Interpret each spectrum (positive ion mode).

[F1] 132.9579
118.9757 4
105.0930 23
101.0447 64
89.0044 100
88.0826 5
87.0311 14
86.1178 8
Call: Likely inorganic or metal-containing ion. A better scan would help confirm this. Observed at 9.6 min.

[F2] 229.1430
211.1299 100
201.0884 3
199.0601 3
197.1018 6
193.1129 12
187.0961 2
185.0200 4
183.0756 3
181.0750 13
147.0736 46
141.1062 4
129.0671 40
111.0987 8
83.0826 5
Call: Tentative composition C12H21O4+. A better scan would help confirm this. Some main peaks are unassigned, so the spectrum may be mixed. Observed at 9.6 min.

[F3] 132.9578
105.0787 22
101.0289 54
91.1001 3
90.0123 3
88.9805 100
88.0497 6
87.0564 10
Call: Likely inorganic or metal-containing ion. A better scan would help confirm this. Observed at 9.6 min.

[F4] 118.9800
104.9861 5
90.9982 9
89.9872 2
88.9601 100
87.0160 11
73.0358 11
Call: Likely inorganic or metal-containing ion. Observed at 9.6 min.

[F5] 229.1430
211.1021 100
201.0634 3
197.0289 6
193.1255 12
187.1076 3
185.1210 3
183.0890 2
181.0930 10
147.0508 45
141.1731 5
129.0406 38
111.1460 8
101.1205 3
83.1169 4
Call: Tentative composition C12H21O4+. A better scan would help confirm this. Some main peaks are unassigned, so the spectrum may be mixed. Observed at 9.6 min.

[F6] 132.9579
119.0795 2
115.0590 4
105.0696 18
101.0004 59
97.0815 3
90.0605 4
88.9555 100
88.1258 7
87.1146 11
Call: Likely inorganic or metal-containing ion. A better scan would help confirm this. Observed at 9.6 min.

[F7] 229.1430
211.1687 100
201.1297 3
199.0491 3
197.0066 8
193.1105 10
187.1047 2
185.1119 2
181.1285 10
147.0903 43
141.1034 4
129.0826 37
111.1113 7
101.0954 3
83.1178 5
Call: Tentative composition C12H21O4+. A better scan would help confirm this. Some main peaks are unassigned, so the spectrum may be mixed. Observed at 9.7 min.

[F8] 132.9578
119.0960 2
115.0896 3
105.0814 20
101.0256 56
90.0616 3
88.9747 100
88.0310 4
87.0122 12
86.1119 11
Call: Likely inorganic or metal-containing ion. A better scan would help confirm this. Observed at 9.7 min.

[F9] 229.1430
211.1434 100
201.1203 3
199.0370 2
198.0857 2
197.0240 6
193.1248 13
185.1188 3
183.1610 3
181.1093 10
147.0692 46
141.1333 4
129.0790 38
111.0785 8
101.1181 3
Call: Tentative composition C12H21O4+. A better scan would help confirm this. Some main peaks are unassigned, so the spectrum may be mixed. Observed at 9.7 min.

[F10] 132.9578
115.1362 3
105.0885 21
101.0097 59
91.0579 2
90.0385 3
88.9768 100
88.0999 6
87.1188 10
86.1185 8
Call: Likely inorganic or metal-containing ion. A better scan would help confirm this. Observed at 9.7 min.

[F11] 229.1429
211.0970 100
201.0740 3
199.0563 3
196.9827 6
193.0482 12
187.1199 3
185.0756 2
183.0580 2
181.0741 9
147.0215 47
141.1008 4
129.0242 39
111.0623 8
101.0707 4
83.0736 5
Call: Tentative composition C12H21O4+. A better scan would help confirm this. Some main peaks are unassigned, so the spectrum may be mixed. Observed at 9.7 min.

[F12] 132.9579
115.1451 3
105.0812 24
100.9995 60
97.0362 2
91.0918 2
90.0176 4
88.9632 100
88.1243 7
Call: Likely inorganic or metal-containing ion. A better scan would help confirm this. Observed at 9.7 min.

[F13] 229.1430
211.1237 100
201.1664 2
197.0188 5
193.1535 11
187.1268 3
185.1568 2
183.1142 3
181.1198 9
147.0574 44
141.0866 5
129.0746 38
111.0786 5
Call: Composition C12H21O4+; not identified further. A better scan would help confirm this. Some main peaks are unassigned, so the spectrum may be mixed. Observed at 9.7 min.

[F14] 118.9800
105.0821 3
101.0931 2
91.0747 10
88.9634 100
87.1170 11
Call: Likely inorganic or metal-containing ion. A better scan would help confirm this. Observed at 9.7 min.

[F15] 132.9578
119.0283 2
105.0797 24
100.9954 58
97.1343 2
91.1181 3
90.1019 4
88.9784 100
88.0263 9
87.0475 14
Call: Likely inorganic or metal-containing ion. A better scan would help confirm this. Observed at 9.7 min.

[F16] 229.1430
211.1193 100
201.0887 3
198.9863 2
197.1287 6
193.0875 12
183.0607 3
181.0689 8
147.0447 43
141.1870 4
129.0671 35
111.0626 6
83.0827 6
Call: Tentative composition C12H21O4+. A better scan would help confirm this. Some main peaks are unassigned, so the spectrum may be mixed. Observed at 9.7 min.

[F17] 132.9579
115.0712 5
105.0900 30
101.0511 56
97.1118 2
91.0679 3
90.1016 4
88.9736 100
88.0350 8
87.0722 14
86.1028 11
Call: Likely inorganic or metal-containing ion. A better scan would help confirm this. Observed at 9.7 min.

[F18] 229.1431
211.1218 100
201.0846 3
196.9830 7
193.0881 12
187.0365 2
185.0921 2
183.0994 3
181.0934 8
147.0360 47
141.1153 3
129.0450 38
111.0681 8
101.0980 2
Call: Tentative composition C12H21O4+. A better scan would help confirm this. Some main peaks are unassigned, so the spectrum may be mixed. Observed at 9.7 min.

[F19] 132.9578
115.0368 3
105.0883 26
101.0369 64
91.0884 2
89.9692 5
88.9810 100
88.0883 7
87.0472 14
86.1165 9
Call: Likely inorganic or metal-containing ion. A better scan would help confirm this. Observed at 9.8 min.

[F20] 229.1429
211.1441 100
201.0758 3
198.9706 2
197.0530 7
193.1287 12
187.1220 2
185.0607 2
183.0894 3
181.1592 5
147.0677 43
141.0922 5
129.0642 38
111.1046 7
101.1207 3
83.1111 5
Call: Tentative composition C12H21O4+. A better scan would help confirm this. Some main peaks are unassigned, so the spectrum may be mixed. Observed at 9.8 min.

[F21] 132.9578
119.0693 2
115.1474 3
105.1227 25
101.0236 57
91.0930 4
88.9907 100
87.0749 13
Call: Likely inorganic or metal-containing ion. A better scan would help confirm this. Observed at 9.8 min.

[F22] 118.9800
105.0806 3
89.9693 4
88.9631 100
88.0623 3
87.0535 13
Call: Likely inorganic or metal-containing ion. A better scan would help confirm this. Observed at 9.8 min.

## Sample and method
Organism: Homo sapiens
Instrument: LTQ Orbitrap Velos (Thermo Scientific)
Material: maternal plasma
Data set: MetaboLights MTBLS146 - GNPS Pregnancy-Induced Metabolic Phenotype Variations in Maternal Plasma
Keywords: Homo sapiens
